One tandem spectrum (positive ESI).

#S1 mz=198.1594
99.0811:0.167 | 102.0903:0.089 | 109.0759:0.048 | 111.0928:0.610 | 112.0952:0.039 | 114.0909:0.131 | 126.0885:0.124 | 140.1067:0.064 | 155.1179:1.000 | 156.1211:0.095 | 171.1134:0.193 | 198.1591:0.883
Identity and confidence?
Ranked ion formulas (unconfirmed): C10H20N3O+ (58% of fragment height). If right, neutral C10H19N3O, [M+H]+. If C10H20N3O+: peaks explained: 155.1179 C8H15N2O+, 140.1067 C8H14NO+, 114.0909 C6H12NO+, 111.0928 C6H11N2+, 109.0759 C6H9N2+, 102.0903 C5H12NO+, 99.0811 C6H11O+. tR 0.3 min.

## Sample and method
Source given for the study: animalia
Instrument: maXis
Preparation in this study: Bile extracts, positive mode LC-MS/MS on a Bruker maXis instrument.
Material: bile
Method: positive mode LC-MS/MS, maXis
Dataset: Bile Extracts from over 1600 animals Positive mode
